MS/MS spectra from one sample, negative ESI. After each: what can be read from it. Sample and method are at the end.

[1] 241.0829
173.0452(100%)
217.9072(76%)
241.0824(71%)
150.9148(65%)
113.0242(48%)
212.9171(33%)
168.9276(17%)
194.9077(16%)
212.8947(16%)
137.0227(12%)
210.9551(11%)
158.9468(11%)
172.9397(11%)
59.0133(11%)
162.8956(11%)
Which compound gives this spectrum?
Reads as inorganic or metal-containing ion. A better scan would help confirm this. The spectrum may be mixed. Elutes at 3.3 min. Energy setting: 40.

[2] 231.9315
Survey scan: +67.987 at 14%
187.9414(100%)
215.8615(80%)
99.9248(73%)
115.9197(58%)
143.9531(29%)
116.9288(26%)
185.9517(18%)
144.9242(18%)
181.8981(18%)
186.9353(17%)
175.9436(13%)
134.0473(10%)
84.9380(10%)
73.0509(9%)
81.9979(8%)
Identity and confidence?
Reads as inorganic or metal-containing ion. Elutes at 3.3 min. Energy setting: 40.

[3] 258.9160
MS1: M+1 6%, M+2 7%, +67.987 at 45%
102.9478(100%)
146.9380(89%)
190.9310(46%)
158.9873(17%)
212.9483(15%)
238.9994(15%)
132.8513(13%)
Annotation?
Reads as inorganic or metal-containing ion. Elutes at 3.3 min. Energy setting: 40.

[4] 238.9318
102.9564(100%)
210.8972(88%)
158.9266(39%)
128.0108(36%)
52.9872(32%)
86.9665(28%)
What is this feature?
Reads as inorganic or metal-containing ion. The spectrum may be mixed. Elutes at 3.3 min. Energy setting: 40.

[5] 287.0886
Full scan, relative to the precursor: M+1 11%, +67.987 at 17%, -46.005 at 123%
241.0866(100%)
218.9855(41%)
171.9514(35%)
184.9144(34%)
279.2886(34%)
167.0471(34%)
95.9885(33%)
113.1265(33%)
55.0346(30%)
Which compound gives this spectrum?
Ion formula probably C11H15N2O7-. Much of the strong signal is not assigned to this ion. Elutes at 3.3 min. Energy setting: 40.

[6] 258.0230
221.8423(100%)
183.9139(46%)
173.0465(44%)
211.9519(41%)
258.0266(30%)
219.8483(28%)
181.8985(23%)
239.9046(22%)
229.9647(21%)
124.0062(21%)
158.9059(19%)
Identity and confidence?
Reads as inorganic or metal-containing ion. The spectrum may be mixed. Elutes at 3.3 min. Energy setting: 40.

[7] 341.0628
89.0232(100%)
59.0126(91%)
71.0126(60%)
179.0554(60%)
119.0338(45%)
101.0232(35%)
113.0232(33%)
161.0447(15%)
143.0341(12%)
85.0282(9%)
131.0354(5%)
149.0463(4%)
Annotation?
Unknown. The spectrum may be mixed. Elutes at 3.3 min. Energy setting: 40.

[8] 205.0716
125.0234(100%) [C6H5O3- (C2H8O3 lost)]
87.0075(35%) [C3H3O3-]
120.9896(17%)
101.0242(15%) [C4H5O3-]
158.9521(15%)
99.0451(11%) [C5H7O2-]
71.0498(11%) [C4H7O-]
140.9977(10%)
161.0049(9%)
92.9954(9%)
176.9727(8%)
187.0264(8%)
75.0080(8%) [C2H3O3-]
205.0727(7%) [C8H13O6- (precursor)]
176.8978(7%)
187.0621(6%)
111.0089(6%) [C5H3O3- (C3H10O3 lost)]
130.9670(6%)
Best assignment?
Ion formula probably C8H13O6-. The spectrum may be mixed. Elutes at 3.3 min. Energy setting: 40.

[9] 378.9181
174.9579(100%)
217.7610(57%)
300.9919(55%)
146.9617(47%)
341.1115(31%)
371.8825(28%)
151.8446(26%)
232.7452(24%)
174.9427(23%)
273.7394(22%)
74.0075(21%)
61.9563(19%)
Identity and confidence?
Reads as inorganic or metal-containing ion. The spectrum may be mixed. Elutes at 3.3 min. Energy setting: 40.

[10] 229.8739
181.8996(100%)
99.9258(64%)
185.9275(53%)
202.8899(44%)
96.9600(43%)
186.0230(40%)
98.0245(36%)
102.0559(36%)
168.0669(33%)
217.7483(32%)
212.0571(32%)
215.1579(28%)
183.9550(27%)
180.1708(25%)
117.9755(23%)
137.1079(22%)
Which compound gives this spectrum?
Reads as inorganic or metal-containing ion. A better scan would help confirm this. The spectrum may be mixed. Elutes at 3.3 min. Energy setting: 40.

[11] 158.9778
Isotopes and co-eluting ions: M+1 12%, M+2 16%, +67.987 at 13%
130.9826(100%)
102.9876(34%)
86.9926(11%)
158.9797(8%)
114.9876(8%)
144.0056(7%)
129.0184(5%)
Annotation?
Probably not a sample metabolite as such: magnesium adduct ion, MgC3H3O6-. Elutes at 3.3 min. Energy setting: 40.

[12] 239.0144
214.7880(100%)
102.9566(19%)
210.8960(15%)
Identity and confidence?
Reads as inorganic or metal-containing ion. A better scan would help confirm this. The spectrum may be mixed. Elutes at 3.3 min. Energy setting: 40.

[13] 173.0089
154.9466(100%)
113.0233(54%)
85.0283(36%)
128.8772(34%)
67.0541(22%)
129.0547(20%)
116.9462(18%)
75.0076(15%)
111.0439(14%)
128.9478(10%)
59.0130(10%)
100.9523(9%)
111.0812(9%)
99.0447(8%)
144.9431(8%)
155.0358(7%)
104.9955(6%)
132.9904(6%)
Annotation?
Ion formula probably C6H5O6-. Much of the strong signal is not assigned to this ion. The spectrum may be mixed. Elutes at 3.4 min. Energy setting: 40.

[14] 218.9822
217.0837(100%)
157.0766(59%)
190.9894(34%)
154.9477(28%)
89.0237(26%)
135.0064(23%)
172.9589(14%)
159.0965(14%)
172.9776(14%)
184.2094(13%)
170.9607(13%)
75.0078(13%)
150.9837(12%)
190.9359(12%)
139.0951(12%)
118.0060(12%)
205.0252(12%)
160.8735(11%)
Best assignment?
No confident match or formula. The spectrum may be mixed. Elutes at 3.4 min. Energy setting: 40.

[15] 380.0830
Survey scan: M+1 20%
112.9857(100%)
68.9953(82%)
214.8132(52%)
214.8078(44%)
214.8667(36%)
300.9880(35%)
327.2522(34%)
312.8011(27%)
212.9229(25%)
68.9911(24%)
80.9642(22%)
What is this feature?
Ion formula probably C12H15N5NaO8-. Another ion of the same compound would help confirm this. Much of the strong signal is not assigned to this ion. Elutes at 3.4 min. Energy setting: 40.

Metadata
Source: Triticum aestivum
MS platform: Thermo Q Exactive HF-X Orbitrap
Sample metadata: strain: Zhengmai 7698; extract: 80% methanol; material: grain; method: negative polarity, C18; cultivar: ZM7698; chromatography: Reversed phase; Thermo Hypersil GOLD C18 (100 x 2.1mm, 1.9um)
Title: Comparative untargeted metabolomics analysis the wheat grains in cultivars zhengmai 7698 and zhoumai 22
